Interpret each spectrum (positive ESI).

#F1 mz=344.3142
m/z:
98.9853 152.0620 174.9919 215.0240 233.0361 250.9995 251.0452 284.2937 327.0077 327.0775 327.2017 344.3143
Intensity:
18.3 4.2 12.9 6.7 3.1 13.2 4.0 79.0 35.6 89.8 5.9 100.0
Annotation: C20H42NO3+; most likely C20H41NO3 as [M+H]+. No structure assigned. Retention 1.5 min.

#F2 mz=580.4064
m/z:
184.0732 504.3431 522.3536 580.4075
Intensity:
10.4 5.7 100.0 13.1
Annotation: Tentative composition C28H59N3O7P+. A better scan would help confirm this. (p = 0.69). Retention 1.8 min.
Peaks: 580.4075 C28H59N3O7P+ precursor | 522.3536 C26H53NO7P+ (C2H6N2 lost) | 504.3431 C26H51NO6P+ (C2H8N2O lost) | 184.0732 C5H15NO4P+

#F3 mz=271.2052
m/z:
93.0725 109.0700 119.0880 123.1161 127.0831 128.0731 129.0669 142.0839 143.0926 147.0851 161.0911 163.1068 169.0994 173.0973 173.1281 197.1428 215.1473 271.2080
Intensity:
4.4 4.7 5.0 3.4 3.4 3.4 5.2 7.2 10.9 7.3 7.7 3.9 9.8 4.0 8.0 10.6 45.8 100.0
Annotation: Fragments with one fitting formula: 123.1161 C9H15+. Formula: undetermined. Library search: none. Retention 1.2 min.

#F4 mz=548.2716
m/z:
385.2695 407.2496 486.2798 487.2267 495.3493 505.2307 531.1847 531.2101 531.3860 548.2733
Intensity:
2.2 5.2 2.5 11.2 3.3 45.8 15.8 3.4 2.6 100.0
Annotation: Likely the lipid LPE 22:6 (C27H44NO7P, [M+Na]+). This ion alone may not settle the call. (p = 0.81). Retention 1.3 min.
Peaks: 548.2733 C27H44NNaO7P+ precursor | 505.2307 C25H39NaO7P+ (C2H5N lost)

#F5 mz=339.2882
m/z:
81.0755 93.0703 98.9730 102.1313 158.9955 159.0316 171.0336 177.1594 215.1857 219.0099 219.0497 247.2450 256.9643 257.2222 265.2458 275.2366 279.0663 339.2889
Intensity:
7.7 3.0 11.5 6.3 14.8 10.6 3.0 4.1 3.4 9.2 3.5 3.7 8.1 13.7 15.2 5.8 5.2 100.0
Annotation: Tentative composition C21H39O3+. Retention 1.7 min.

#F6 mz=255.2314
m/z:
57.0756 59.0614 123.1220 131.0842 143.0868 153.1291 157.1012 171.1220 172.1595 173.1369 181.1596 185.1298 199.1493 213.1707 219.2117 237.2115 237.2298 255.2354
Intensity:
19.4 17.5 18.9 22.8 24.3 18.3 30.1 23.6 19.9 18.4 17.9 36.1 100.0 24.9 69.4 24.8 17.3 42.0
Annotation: Tentative composition C16H31O2+. Some main peaks are unassigned, so the spectrum may be mixed. Retention 2.1 min.

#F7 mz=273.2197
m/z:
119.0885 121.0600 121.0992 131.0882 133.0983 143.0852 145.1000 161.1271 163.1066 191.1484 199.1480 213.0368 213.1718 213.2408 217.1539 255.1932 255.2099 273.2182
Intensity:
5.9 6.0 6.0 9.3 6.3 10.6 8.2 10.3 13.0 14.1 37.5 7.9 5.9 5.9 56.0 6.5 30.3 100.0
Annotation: Precursor loses H2O to 255.2099. Fragments with one fitting formula: 143.0852 C11H11+. Formula: undetermined. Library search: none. Retention 1.4 min.

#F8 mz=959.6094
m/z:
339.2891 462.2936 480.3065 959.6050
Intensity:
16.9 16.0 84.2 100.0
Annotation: Tentative composition C46H93N2O14P2+. (p = 0.85). Retention 1.8 min.
Peaks: 959.6050 C46H93N2O14P2+ precursor | 480.3065 C23H47NO7P+ | 339.2891 C21H39O3+

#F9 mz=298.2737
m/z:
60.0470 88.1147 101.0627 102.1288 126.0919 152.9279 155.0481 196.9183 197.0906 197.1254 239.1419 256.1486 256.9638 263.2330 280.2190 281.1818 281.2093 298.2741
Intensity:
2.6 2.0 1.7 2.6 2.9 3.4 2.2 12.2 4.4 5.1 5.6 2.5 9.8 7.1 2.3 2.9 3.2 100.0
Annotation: Tentative composition C18H36NO2+. Retention 1.9 min.

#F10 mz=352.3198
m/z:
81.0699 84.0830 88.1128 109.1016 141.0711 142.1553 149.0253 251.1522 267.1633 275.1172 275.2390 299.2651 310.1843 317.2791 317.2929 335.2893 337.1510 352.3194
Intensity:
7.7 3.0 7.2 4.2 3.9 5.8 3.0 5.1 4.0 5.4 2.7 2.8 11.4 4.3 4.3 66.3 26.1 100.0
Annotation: Tentative composition C22H42NO2+. Retention 2.0 min.

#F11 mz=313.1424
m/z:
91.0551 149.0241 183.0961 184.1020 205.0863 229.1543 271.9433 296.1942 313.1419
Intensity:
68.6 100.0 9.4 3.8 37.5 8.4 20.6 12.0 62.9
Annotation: Likely Benzyl butyl phthalate, CCCCOC(=O)c1ccccc1C(=O)OCc1ccccc1 or a close isomer (C19H20O4, [M+H]+). Class: Benzene and substituted derivatives. (p = 0.79). Retention 1.4 min.
Peaks: 313.1419 C19H21O4+ precursor | 205.0863 C12H13O3+ | 149.0241 C8H5O3+ | 91.0551 C7H7+
Ranked candidates for C19H20O4 [M+H]+: 0.44 Benzyl butyl phthalate, CCCCOC(=O)c1ccccc1C(=O)OCc1ccccc1 | 0.56 none of these

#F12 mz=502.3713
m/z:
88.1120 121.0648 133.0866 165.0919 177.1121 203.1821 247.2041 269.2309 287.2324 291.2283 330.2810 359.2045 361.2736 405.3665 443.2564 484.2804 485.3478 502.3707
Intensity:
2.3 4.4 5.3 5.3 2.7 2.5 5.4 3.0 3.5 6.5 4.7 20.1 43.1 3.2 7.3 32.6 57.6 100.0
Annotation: Tentatively CCCCCCCCCc1ccc(OCCOCCOCCOCCOCCOCCO)cc1 or a related isomer (C27H48O7, [M+NH4]+). Retention 1.4 min.

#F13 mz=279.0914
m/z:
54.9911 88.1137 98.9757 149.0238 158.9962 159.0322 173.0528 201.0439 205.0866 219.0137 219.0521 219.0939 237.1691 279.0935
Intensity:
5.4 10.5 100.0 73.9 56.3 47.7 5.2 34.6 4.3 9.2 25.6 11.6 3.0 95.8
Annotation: Reads as metal adduct ion. (p = 0.56). Retention 1.4 min.

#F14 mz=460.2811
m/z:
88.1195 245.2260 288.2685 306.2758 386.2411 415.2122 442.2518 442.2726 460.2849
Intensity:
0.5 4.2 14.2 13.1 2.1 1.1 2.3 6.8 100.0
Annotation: Precursor loses H2O to 442.2726. Formula candidates: C25H38N3O5+ 0.10. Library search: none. Retention 1.3 min.

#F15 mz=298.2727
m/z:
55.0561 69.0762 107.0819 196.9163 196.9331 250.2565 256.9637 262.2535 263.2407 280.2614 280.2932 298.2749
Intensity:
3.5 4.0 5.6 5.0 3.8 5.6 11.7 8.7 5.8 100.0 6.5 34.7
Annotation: The ion is C18H36NO2+. A better scan would help confirm this. Retention 1.4 min.

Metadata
Source: Mus musculus
Study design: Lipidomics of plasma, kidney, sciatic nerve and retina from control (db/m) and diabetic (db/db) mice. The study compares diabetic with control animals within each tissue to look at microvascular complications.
Genotype: db/m
Material: sciatic nerve
Enos background: +/+
Health: control
Title: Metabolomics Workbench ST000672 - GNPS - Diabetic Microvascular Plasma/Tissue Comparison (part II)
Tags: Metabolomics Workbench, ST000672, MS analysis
